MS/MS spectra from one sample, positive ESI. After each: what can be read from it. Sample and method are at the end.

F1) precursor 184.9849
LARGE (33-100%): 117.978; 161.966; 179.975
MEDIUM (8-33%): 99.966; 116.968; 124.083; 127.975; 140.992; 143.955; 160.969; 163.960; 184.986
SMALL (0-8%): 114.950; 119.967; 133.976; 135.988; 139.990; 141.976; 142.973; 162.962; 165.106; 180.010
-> Reads as inorganic or metal-containing ion. Confidence 0.80. Eluted at 599 s.

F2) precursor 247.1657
LARGE (33-100%): 124.088 [C6H10N3+ (loss of C6H9N3)]; 247.165 [precursor]
MEDIUM (8-33%): 125.088
SMALL (0-8%): 110.940; 148.082; 149.093; 180.985; 188.105; 189.115; 206.145; 207.151; 208.894; 235.896; 243.875
-> Ion formula C12H19N6+; adduct and structure open. A better scan would help confirm this. Confidence 0.95. Eluted at 599 s.

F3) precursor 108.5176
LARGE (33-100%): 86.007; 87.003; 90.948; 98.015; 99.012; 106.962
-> Reads as inorganic or metal-containing ion. A better scan would help confirm this. Confidence 0.78. Eluted at 600 s.

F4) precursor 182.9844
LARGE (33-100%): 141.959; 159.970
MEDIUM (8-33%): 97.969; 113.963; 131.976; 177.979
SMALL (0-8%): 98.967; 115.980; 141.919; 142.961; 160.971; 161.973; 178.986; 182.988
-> Reads as inorganic or metal-containing ion. Confidence 0.80. Eluted at 600 s.

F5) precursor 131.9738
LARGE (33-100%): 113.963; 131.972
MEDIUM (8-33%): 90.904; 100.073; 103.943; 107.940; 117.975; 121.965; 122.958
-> Reads as inorganic or metal-containing ion. Confidence 0.80. Eluted at 600 s.

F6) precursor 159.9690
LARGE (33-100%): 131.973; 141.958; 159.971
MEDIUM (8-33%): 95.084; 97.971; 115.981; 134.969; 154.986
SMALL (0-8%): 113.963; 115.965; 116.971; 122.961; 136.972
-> Likely iron adduct ion: FeC3H6NO3+. Confidence 0.96. Eluted at 600 s.

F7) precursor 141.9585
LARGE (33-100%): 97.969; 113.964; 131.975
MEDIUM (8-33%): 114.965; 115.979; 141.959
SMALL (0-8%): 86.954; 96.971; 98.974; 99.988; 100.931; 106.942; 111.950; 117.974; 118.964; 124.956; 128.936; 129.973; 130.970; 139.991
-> Reads as inorganic or metal-containing ion. Confidence 0.80. Eluted at 600 s.

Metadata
Species: Homo sapiens
Acquired on: maXis
Preparation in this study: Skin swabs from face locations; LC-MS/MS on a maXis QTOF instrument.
Material: facial skin swab
Treatment: Colgate facial cleanser
Time: day 1, 24 hours after first use
Project: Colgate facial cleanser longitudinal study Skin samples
